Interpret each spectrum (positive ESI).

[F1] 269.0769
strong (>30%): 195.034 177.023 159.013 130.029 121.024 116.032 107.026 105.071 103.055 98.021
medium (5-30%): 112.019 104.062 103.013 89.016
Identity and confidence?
Low-mass fragments fit 103.055 C8H7+. It comes off at 3.0 min.

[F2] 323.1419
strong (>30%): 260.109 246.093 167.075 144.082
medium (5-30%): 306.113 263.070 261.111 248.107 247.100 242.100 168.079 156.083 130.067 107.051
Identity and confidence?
C19H19N2O3+; most likely C19H18N2O3 as [M+H]+. No structure assigned. Confidence 0.83. It comes off at 3.8 min.
Assigned peaks: 306.113 = C19H16NO3+; 260.109 = C18H14NO+; 247.100 = C17H13NO+•; 246.093 = C17H12NO+; 242.100 = C18H12N+; 167.075 = C12H9N+•; 156.083 = C11H10N+; 144.082 = C10H10N+; 130.067 = C9H8N+

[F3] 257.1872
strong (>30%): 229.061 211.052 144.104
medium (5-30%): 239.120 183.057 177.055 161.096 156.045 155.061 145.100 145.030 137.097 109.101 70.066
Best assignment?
Low-mass fragments fit 70.066 C4H8N+. It comes off at 3.7 min.

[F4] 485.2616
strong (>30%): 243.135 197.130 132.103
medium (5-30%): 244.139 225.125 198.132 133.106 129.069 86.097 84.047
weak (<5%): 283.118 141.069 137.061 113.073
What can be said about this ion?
Ion formula probably C22H37N4O8+. Confidence 0.90. It comes off at 3.0 min.
Assigned peaks: 243.135 = C11H19N2O4+; 225.125 = C11H17N2O3+; 197.130 = C10H17N2O2+; 137.061 = C8H9O2+; 132.103 = C6H14NO2+; 113.073 = C5H9N2O+; 86.097 = C5H12N+

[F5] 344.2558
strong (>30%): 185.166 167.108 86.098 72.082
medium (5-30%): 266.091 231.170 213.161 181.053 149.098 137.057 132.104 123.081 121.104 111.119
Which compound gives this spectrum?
Ranked ion formulas (unconfirmed): C17H34N3O4+ (score 0.30, explains 76%). Low-mass fragments fit 149.098 C10H13O+, 132.104 C6H14NO2+, 111.119 C8H15+, 86.098 C5H12N+, 72.082 C4H10N+. Often a marker: 86.098 (leucine or isoleucine immonium); isomers are possible. It comes off at 3.8 min.

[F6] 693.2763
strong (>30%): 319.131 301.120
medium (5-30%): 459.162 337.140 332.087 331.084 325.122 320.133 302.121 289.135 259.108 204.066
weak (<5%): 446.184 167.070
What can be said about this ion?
C35H41N4O11+; most likely C35H40N4O11 as [M+H]+. No structure assigned. Confidence 0.77. It comes off at 4.1 min.
Candidates for C35H40N4O11 [M+H]+, with the chance of each: COC(=O)C1C(=O)c2c([nH]c(Cc3[nH]c(C=O)c(C)c3CCO)c2C)C1c1[nH]c(C=C2NC(=O)C(C(O)C(O)O)=C2C)c(C)c1CCC(=O)O (in silico), p=5%; COC(=O)C1C(=O)c2c([nH]c(Cc3[nH]c(C=O)c(C)c3CCO)c2C)C1c1[nH]c(C=C2NC(=O)C(C(O)CO)=C2CO)c(C)c1CCC(=O)O (in silico), p=5%; something else, p=90%
Assigned peaks: 446.184 = C23H28NO8+; 325.122 = C18H17N2O4+; 319.131 = C16H19N2O5+; 301.120 = C16H17N2O4+; 289.135 = C19H17N2O+; 204.066 = C11H10NO3+

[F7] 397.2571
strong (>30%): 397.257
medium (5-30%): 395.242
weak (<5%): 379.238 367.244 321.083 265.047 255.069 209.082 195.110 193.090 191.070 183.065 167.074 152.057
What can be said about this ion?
Unknown. It comes off at 4.3 min.

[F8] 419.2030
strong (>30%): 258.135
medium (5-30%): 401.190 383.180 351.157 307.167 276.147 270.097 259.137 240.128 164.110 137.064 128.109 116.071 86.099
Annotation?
Ranked ion formulas (unconfirmed): C22H28FN2O5+ (score 0.83, explains 85%). The first would be C22H27FN2O5 as [M+H]+. Under C22H28FN2O5+: fragment formulas: 401.190 C22H26FN2O4+, 383.180 C22H24FN2O3+, 270.097 C16H13FNO2+, 258.135 C12H20NO5+, 164.110 C7H15FNO2+, 128.109 C7H14NO+, 116.071 C5H10NO2+. It comes off at 2.4 min.

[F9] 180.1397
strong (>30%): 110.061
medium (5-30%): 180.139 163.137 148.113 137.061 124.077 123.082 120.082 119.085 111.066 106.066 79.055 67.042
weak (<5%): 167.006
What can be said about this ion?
Ion formula probably C11H18NO+. Confidence 0.85. It comes off at 4.1 min.
Assigned peaks: 180.139 = C11H18NO+ (precursor); 148.113 = C10H14N+; 124.077 = C7H10NO+; 123.082 = C8H11O+; 120.082 = C8H10N+; 110.061 = C6H8NO+; 106.066 = C7H8N+; 79.055 = C6H7+

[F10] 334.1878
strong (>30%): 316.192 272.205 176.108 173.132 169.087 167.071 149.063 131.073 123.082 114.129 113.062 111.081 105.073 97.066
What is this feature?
Ion formula probably C15H28NO7+. This spectrum alone may not be enough to confirm it. Confidence 0.80. It comes off at 4.8 min.
Assigned peaks: 176.108 = C11H14NO+; 169.087 = C9H13O3+; 167.071 = C9H11O3+; 123.082 = C8H11O+; 113.062 = C6H9O2+; 111.081 = C7H11O+; 97.066 = C6H9O+

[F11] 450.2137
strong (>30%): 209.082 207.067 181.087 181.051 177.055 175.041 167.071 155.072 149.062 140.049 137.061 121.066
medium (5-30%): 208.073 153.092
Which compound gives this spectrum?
Ion formula probably C23H32NO8+. Confidence 0.79. It comes off at 3.7 min.
Assigned peaks: 209.082 = C11H13O4+; 207.067 = C11H11O4+; 181.087 = C10H13O3+; 181.051 = C9H9O4+; 175.041 = C10H7O3+; 167.071 = C9H11O3+; 155.072 = C8H11O3+; 153.092 = C9H13O2+; 149.062 = C9H9O2+; 140.049 = C7H8O3+•; 137.061 = C8H9O2+; 121.066 = C8H9O+

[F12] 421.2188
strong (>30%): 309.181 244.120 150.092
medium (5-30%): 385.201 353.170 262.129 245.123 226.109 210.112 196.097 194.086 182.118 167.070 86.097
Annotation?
Low-mass fragments fit 86.097 C5H12N+. It comes off at 3.1 min.

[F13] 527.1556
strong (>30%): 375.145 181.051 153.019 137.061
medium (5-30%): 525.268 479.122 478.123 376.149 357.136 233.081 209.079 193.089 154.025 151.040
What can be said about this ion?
Ranked ion formulas (unconfirmed): C22H27N2O13+ (score 0.10, explains 89%). It comes off at 4.7 min.

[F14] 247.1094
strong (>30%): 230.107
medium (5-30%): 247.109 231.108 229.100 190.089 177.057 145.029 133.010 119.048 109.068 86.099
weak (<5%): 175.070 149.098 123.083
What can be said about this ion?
C13H15N2O3+; most likely C13H14N2O3 as [M+H]+. No structure assigned. Confidence 0.78. It comes off at 2.5 min.
Candidates for C13H14N2O3 [M+H]+, with the chance of each: CC(=O)c1c(C)n([O-])c2cc(C)c(C)cc2[n+]1=O, p=4%; COc1ccc(-c2nc(C)c(C(C)=O)n2O)cc1, p=4%; Cc1c(C)[n+](=O)c(-c2ccc(O)cc2)c(C)n1[O-] (in silico), p=3%; something else, p=89%
Assigned peaks: 247.109 = C13H15N2O3+ (precursor); 230.107 = C13H14N2O2+•; 229.100 = C13H13N2O2+; 190.089 = C11H12NO2+; 177.057 = C10H9O3+

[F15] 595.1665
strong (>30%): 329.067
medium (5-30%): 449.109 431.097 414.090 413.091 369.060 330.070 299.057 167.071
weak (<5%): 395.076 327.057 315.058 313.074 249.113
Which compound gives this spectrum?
Ion formula probably C27H31O15+. Confidence 0.54. It comes off at 4.0 min.
Assigned peaks: 449.109 = C21H21O11+; 413.091 = C21H17O9+; 329.067 = C17H13O7+; 327.057 = C10H15O12+; 315.058 = C9H15O12+; 313.074 = C17H13O6+; 299.057 = C16H11O6+; 249.113 = C14H17O4+; 167.071 = C9H11O3+

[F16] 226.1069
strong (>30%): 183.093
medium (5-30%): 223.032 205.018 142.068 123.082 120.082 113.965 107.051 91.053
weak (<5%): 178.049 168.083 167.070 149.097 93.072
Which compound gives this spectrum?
The ion is C9H17NNaO4+. This ion alone may not settle the call. Some main peaks are unassigned, so the spectrum may be mixed. It comes off at 2.9 min.

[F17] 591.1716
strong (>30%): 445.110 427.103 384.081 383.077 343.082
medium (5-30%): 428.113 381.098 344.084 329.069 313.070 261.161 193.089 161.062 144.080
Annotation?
C28H31O14+; most likely C28H30O14 as [M+H]+. No structure assigned. A better scan would help confirm this. Confidence 0.76. It comes off at 4.4 min.
Candidates for C28H30O14 [M+H]+, with the chance of each: COc1cc(-c2cc(=O)c3c(O)c(C4OC(C)C(O)C(=O)C4OC4OC(C)C(O)C(O)C4O)c(O)cc3o2)ccc1O (in silico), p=10%; something else, p=90%
Assigned peaks: 428.113 = C22H20O9+•; 427.103 = C22H19O9+; 383.077 = C20H15O8+; 381.098 = C21H17O7+; 343.082 = C18H15O7+; 329.069 = C17H13O7+; 193.089 = C11H13O3+

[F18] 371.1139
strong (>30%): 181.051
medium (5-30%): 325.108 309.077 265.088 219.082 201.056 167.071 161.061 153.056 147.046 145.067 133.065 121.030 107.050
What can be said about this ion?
C20H19O7+; most likely C20H18O7 as [M+H]+. No structure assigned. Confidence 0.72. It comes off at 4.0 min.
Assigned peaks: 325.108 = C19H17O5+; 309.077 = C18H13O5+; 265.088 = C17H13O3+; 219.082 = C16H11O+; 201.056 = C12H9O3+; 181.051 = C9H9O4+; 167.071 = C9H11O3+; 161.061 = C10H9O2+; 153.056 = C8H9O3+; 147.046 = C9H7O2+; 133.065 = C9H9O+; 121.030 = C7H5O2+; 107.050 = C7H7O+

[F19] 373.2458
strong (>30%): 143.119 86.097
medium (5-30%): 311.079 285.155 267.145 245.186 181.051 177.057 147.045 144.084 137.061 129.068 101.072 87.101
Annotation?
Low-mass fragments fit 101.072 C4H9N2O+, 86.097 C5H12N+. Often a marker: 86.097 (leucine or isoleucine immonium); isomers are possible. It comes off at 3.6 min.

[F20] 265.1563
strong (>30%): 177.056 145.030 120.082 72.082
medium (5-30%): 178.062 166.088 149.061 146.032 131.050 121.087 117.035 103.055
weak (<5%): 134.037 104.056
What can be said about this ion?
[M+H]+ of C14H20N2O3, probably Feruloylputrescine, COc1cc(C=CC(=O)NCCCCN)ccc1O. Confidence 0.86. It comes off at 2.3 min.
Candidates for C14H20N2O3 [M+H]+, with the chance of each: Feruloylputrescine, COc1cc(C=CC(=O)NCCCCN)ccc1O, p=86%; something else, p=14%
Assigned peaks: 177.056 = C10H9O3+ feruloyl acylium; 166.088 = C9H12NO2+; 149.061 = C9H9O2+ (*C=Cc1ccc(O)c(OC)c1); 145.030 = C9H5O2+; 131.050 = C9H7O+; 120.082 = C8H10N+; 117.035 = C8H5O+; 103.055 = C8H7+; 72.082 = C4H10N+ (*CCCCN)

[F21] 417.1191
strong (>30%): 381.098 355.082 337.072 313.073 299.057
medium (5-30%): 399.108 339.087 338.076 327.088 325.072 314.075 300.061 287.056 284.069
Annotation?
Tentatively CC1OC(c2c(O)cc(O)c3c(=O)cc(-c4ccc(O)c(O)c4)oc23)CC(O)C1O or a related isomer (C21H20O9, [M+H]+). Confidence 0.50. It comes off at 4.7 min.
Candidates for C21H20O9 [M+H]+, with the chance of each: CC1OC(c2c(O)cc(O)c3c(=O)cc(-c4ccc(O)c(O)c4)oc23)CC(O)C1O, p=13%; CC1OC(c2c(O)cc3oc(-c4ccc(O)c(O)c4)cc(=O)c3c2O)CC(O)C1O, p=4%; something else, p=83%
Assigned peaks: 399.108 = C21H19O8+; 381.098 = C21H17O7+; 355.082 = C19H15O7+; 339.087 = C19H15O6+; 337.072 = C19H13O6+; 327.088 = C18H15O6+; 325.072 = C18H13O6+; 313.073 = C17H13O6+; 299.057 = C16H11O6+; 287.056 = C15H11O6+; 284.069 = C16H12O5+•

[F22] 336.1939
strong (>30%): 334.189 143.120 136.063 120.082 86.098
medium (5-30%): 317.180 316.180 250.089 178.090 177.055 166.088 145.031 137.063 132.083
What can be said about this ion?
Ion formula probably C17H26N3O4+. Confidence 0.56. It comes off at 3.8 min.
Candidates for C17H25N3O4 [M+H]+, with the chance of each: Gly-Leu-Phe, CC(C)CC(NC(=O)CN)C(=O)NC(Cc1ccccc1)C(=O)O, p=34%; Leu-Gly-Phe, CC(C)CC(N)C(=O)NCC(=O)NC(Cc1ccccc1)C(=O)O, p=4%; something else, p=62%
Assigned peaks: 177.055 = C10H9O3+; 166.088 = C9H12NO2+; 145.031 = C9H5O2+; 143.120 = C7H15N2O+; 136.063 = C7H8N2O+•; 132.083 = C9H10N+; 120.082 = C8H10N+; 86.098 = C5H12N+

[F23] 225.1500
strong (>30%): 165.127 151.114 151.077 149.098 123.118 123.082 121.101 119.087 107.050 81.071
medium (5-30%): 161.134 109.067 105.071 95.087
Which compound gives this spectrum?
C13H21O3+; most likely C13H20O3 as [M+H]+. No structure assigned. Confidence 0.88. It comes off at 3.9 min.
Assigned peaks: 161.134 = C12H17+; 151.114 = C10H15O+; 151.077 = C9H11O2+; 149.098 = C10H13O+; 123.118 = C9H15+; 123.082 = C8H11O+; 121.101 = C9H13+; 119.087 = C9H11+; 109.067 = C7H9O+; 107.050 = C7H7O+; 105.071 = C8H9+; 95.087 = C7H11+; 81.071 = C6H9+

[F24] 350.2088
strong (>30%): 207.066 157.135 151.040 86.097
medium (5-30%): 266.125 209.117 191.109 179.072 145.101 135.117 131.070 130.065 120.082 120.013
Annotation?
Ranked ion formulas (unconfirmed): C18H28N3O4+ (score 0.31, explains 85%). Low-mass fragments fit 120.082 C8H10N+, 86.097 C5H12N+. Often a marker: 120.082 (phenylalanine immonium), 86.097 (leucine or isoleucine immonium); isomers are possible. It comes off at 3.8 min.

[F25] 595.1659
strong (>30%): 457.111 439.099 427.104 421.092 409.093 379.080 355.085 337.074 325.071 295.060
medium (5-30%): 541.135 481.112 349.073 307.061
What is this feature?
Ion formula probably C27H31O15+. A better scan would help confirm this. It comes off at 3.4 min.

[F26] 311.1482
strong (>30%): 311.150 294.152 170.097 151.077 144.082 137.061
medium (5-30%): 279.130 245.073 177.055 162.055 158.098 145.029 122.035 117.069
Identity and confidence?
Low-mass fragments fit 170.097 C12H12N+, 158.098 C11H12N+, 144.082 C10H10N+. It comes off at 4.0 min.

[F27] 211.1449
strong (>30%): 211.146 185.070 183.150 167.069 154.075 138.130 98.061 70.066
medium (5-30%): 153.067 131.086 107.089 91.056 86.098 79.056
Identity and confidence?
Likely Cyclo(proline-leucine), CC(C)CC1NC(=O)C2CCCN2C1=O or a close isomer (C11H18N2O2, [M+H]+). Confidence 0.73. It comes off at 3.3 min.
Candidates for C11H18N2O2 [M+H]+, with the chance of each: Cyclo(proline-leucine), CC(C)CC1NC(=O)C2CCCN2C1=O, p=73%; CC(C)CC1C(=O)NC2CCCN2C1=O, p=4%; something else, p=23%
Assigned peaks: 211.146 = C11H19N2O2+ (precursor); 183.150 = C10H19N2O+; 154.075 = C7H10N2O2+•; 153.067 = C7H9N2O2+; 138.130 = C9H16N+; 131.086 = C10H11+; 98.061 = C5H8NO+; 91.056 = C7H7+; 86.098 = C5H12N+; 79.056 = C6H7+; 70.066 = C4H8N+

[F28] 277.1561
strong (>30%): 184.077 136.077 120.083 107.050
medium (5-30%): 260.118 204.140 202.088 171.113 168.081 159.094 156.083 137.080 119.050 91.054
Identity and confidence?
Tentatively Cyclo(Tyr-Leu), CC(C)CC1NC(=O)C(Cc2ccc(O)cc2)NC1=O or a related isomer (C15H20N2O3, [M+H]+). Confidence 0.55. It comes off at 3.2 min.
Candidates for C15H20N2O3 [M+H]+, with the chance of each: Cyclo(Tyr-Leu), CC(C)CC1NC(=O)C(Cc2ccc(O)cc2)NC1=O, p=55%; CCC(C)C1NC(=O)C(Cc2ccc(O)cc2)NC1=O, p=8%; something else, p=37%
Assigned peaks: 204.140 = C13H18NO+; 202.088 = C12H12NO2+; 184.077 = C12H10NO+; 171.113 = C8H15N2O2+; 168.081 = C12H10N+; 156.083 = C11H10N+; 136.077 = C8H10NO+; 120.083 = C8H10N+; 119.050 = C8H7O+; 107.050 = C7H7O+; 91.054 = C7H7+

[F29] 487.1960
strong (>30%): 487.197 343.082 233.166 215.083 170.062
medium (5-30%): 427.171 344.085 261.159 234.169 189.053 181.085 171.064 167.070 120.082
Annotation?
Low-mass fragments fit 120.082 C8H10N+. Often a marker: 120.082 (phenylalanine immonium); isomers are possible. It comes off at 4.7 min.

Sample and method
Source: Zea mays
Mass spectrometer: maXis
Preparation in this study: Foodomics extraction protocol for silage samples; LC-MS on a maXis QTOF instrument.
This injection: material: corn silage
Data set: Corn silage samples 2017-2018
